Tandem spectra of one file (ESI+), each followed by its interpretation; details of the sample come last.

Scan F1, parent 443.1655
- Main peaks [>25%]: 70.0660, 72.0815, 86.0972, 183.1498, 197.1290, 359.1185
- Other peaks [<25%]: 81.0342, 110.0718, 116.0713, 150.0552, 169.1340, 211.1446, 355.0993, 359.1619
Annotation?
Ranked ion formulas (unconfirmed): C19H27N2O10+ (score 0.51, explains 80%). The first would be C19H26N2O10 as [M+H]+. Under C19H27N2O10+: main product ions: 211.1446 C11H19N2O2+, 197.1290 C10H17N2O2+, 183.1498 C10H19N2O+, 169.1340 C9H17N2O+, 150.0552 C8H8NO2+, 116.0713 C5H10NO2+, 86.0972 C5H12N+, 81.0342 C5H5O+, 72.0815 C4H10N+, 70.0660 C4H8N+. Elutes at 401 s.

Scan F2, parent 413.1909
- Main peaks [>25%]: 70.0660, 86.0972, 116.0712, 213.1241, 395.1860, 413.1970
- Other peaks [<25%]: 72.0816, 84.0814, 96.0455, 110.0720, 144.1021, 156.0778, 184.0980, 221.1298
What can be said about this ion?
Fragments with one fitting formula: 156.0778 C6H10N3O2+, 144.1021 C7H14NO2+, 116.0712 C5H10NO2+, 110.0720 C5H8N3+, 86.0972 C5H12N+, 84.0814 C5H10N+, 72.0816 C4H10N+, 70.0660 C4H8N+. Possible markers: 110.0720 (histidine immonium), 86.0972 (leucine or isoleucine immonium), 70.0660 (proline immonium). Elutes at 401 s.

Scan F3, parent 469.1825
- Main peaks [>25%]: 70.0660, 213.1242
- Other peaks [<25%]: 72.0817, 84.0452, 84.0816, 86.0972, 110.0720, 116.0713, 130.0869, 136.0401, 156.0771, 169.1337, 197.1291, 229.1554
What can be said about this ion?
Fragments with one fitting formula: 156.0771 C6H10N3O2+, 130.0869 C6H12NO2+, 116.0713 C5H10NO2+, 110.0720 C5H8N3+, 86.0972 C5H12N+, 84.0816 C5H10N+, 84.0452 C4H6NO+, 70.0660 C4H8N+. Possible markers: 110.0720 (histidine immonium), 70.0660 (proline immonium). Ranked ion formulas (unconfirmed): C22H25N6O6+ (score 0.09, explains 85%). Elutes at 401 s.

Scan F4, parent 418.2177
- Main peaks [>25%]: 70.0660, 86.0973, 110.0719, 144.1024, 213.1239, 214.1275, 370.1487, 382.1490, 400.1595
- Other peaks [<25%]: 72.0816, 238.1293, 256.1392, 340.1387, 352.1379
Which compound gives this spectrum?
Tentative composition C18H32N3O8+. Elutes at 401 s.

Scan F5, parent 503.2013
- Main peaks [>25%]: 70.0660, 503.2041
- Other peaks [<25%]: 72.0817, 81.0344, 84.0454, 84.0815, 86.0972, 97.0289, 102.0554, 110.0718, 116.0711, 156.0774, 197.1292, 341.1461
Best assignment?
Fragments with one fitting formula: 156.0774 C6H10N3O2+, 116.0711 C5H10NO2+, 110.0718 C5H8N3+, 102.0554 C4H8NO2+, 97.0289 C5H5O2+, 86.0972 C5H12N+, 84.0815 C5H10N+, 81.0344 C5H5O+, 72.0817 C4H10N+, 70.0660 C4H8N+. Possible markers: 110.0718 (histidine immonium), 86.0972 (leucine or isoleucine immonium), 84.0815 (lysine or pipecolate immonium). Ranked ion formulas (unconfirmed): C19H32N6O8P+ (score 0.09, explains 92%). Elutes at 401 s.

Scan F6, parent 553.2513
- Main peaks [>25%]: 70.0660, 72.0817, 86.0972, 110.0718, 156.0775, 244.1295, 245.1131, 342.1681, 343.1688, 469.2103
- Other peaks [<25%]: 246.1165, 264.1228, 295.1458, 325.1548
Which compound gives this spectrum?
Fragments with one fitting formula: 156.0775 C6H10N3O2+, 110.0718 C5H8N3+, 86.0972 C5H12N+, 70.0660 C4H8N+. Possible markers: 110.0718 (histidine immonium), 86.0972 (leucine or isoleucine immonium), 70.0660 (proline immonium). Elutes at 401 s.

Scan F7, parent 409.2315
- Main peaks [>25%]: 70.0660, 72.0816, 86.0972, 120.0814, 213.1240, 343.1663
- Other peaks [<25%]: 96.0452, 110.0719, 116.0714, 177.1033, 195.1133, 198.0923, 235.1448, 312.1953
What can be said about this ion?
Fragments with one fitting formula: 120.0814 C8H10N+, 116.0714 C5H10NO2+, 110.0719 C5H8N3+, 96.0452 C5H6NO+, 86.0972 C5H12N+, 72.0816 C4H10N+, 70.0660 C4H8N+. Possible markers: 120.0814 (phenylalanine immonium), 86.0972 (leucine or isoleucine immonium), 70.0660 (proline immonium). Elutes at 401 s.

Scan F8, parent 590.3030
- Main peaks [>25%]: 70.0660 [C4H8N+], 72.0817 [C4H10N+], 86.0972 [C5H12N+], 110.0719 [C5H8N3+], 116.0713 [C5H10NO2+], 213.1239 [C10H17N2O3+], 278.1145 [C13H16N3O4+], 308.1245
- Other peaks [<25%]: 84.0451 [C4H6NO+], 84.0815 [C5H10N+], 85.0294 [C4H5O2+], 97.0288 [C5H5O2+], 102.0553 [C4H8NO2+], 344.1711 [C14H24N4O6+•]
What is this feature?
Tentative composition C29H44N5O6S+. This spectrum alone may not be enough to confirm it. Elutes at 401 s.

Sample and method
Source given for the study: cereal vinegar sediment (food)
Mass spectrometer: Q Exactive HF-X
Study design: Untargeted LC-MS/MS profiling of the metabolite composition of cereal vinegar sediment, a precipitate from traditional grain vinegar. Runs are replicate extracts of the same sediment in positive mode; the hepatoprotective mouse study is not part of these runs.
Material: cereal vinegar sediment
Extract: 80% methanol
Method: positive mode, HSS T3, Q Exactive HF-X
Data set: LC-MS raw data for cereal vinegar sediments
Keywords: cereal vinegar sediment, LC-MS
Accession: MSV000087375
